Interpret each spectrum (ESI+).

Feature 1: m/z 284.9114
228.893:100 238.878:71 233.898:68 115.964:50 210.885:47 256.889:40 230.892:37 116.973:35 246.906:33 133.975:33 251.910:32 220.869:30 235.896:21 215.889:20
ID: Reads as inorganic or metal-containing ion. (p = 0.80). Retention time: 11.5 min.

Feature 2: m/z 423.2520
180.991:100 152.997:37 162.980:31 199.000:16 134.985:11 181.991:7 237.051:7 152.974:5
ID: Ion formula probably C20H40O7P+. A better scan would help confirm this. (p = 0.68). Retention time: 11.2 min.
Peak formulas, by exact mass: m/z 134.985 C3H4O4P+; m/z 162.980 C4H4O5P+; m/z 180.991 C4H6O6P+; m/z 237.051 C8H14O6P+
Possible structures for C20H39O7P [M+H]+ (probability): dibutyl 2-dibutoxyphosphorylbutanedioate, CCCCOC(=O)CC(C(=O)OCCCC)P(=O)(OCCCC)OCCCC: 39%; other: 61%

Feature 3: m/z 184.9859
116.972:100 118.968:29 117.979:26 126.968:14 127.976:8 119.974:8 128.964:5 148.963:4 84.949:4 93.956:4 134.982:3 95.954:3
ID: Reads as inorganic or metal-containing ion. (p = 0.80). Retention time: 12.0 min.

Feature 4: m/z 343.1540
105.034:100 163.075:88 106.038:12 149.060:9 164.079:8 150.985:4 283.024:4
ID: [M+H]+ of C20H22O5; best candidate, uncertain: Di(propylene glycol) dibenzoate, CC(COCC(C)OC(=O)c1ccccc1)OC(=O)c1ccccc1. Class: Benzene and substituted derivatives. (p = 0.60). Retention time: 12.5 min.
Peak formulas, by exact mass: m/z 105.034 C7H5O+; m/z 149.060 C9H9O2+; m/z 163.075 C10H11O2+
Possible structures for C20H22O5 [M+H]+ (probability): Di(propylene glycol) dibenzoate, CC(COCC(C)OC(=O)c1ccccc1)OC(=O)c1ccccc1: 60%; 2-(2-benzoyloxypropoxy)propyl benzoate, CC(COC(=O)c1ccccc1)OCC(C)OC(=O)c1ccccc1: 11%; 3-(3-benzoyloxypropoxy)propyl benzoate, O=C(OCCCOCCCOC(=O)c1ccccc1)c1ccccc1: 10%; 2-(1-benzoyloxypropan-2-yloxy)propyl benzoate, CC(COC(=O)c1ccccc1)OC(C)COC(=O)c1ccccc1: 9%; other: 10%

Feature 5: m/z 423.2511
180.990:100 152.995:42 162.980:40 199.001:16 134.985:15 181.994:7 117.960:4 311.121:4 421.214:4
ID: [M+H]+ of C20H39O7P; best candidate, uncertain: dibutyl 2-dibutoxyphosphorylbutanedioate, CCCCOC(=O)CC(C(=O)OCCCC)P(=O)(OCCCC)OCCCC. A better scan would help confirm this. (p = 0.53). Retention time: 11.2 min.
Peak formulas, by exact mass: m/z 134.985 C3H4O4P+; m/z 152.995 C3H6O5P+; m/z 162.980 C4H4O5P+; m/z 180.990 C4H6O6P+
Possible structures for C20H39O7P [M+H]+ (probability): dibutyl 2-dibutoxyphosphorylbutanedioate, CCCCOC(=O)CC(C(=O)OCCCC)P(=O)(OCCCC)OCCCC: 53%; other: 47%

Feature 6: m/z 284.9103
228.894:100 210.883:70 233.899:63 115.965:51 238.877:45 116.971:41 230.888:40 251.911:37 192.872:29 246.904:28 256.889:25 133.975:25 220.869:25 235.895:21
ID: Reads as inorganic or metal-containing ion. (p = 0.80). Retention time: 12.0 min.

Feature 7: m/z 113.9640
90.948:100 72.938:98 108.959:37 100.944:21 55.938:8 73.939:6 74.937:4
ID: Reads as inorganic or metal-containing ion. (p = 0.80). Retention time: 12.3 min.

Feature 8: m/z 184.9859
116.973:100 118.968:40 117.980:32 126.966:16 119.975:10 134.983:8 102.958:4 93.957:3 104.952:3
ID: Reads as inorganic or metal-containing ion. (p = 0.80). Retention time: 11.9 min.

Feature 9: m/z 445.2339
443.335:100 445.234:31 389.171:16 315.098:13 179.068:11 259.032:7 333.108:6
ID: Ion formula probably C20H39NaO7P+. Some main peaks are unassigned, so the spectrum may be mixed. Retention time: 11.7 min.

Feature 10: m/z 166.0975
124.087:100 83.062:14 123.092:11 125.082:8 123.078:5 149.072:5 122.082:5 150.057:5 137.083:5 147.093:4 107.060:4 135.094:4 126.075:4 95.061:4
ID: Ion C8H12N3O+, likely [M+H]+ of C8H11N3O; structure open. A better scan would help confirm this. (p = 0.79). Retention time: 12.1 min.
Peak formulas, by exact mass: m/z 83.062 C4H7N2+ (C4H5NO lost); m/z 107.060 C6H7N2+ (C2H5NO lost); m/z 123.092 C7H11N2+ (HNCO lost); m/z 124.087 C6H10N3+ (C2H2O lost); m/z 149.072 C8H9N2O+ (NH3 lost)
Possible structures for C8H11N3O [M+H]+ (probability): N-(2,5-dimethylpyrimidin-4-yl)acetamide, CC(=O)Nc1nc(C)ncc1C (in silico): 7%; CC(=O)Nc1cnc(C)nc1C (in silico): 3%; CC(=O)Nc1nc(C)cnc1C (in silico): 3%; other: 87%

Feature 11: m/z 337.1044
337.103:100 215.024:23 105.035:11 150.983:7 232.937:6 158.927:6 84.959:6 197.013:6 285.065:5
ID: Ion formula probably C18H18NaO5+. A better scan would help confirm this. Retention time: 12.3 min.

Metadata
Organism: Homo sapiens
Mass spectrometer: maXis
Preparation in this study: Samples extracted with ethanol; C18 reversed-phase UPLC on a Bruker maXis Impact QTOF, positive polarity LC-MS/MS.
Method: C18 RP-UPLC maXis Impact positive mode
Material: feces
Clinical group: healthy late preterm infant
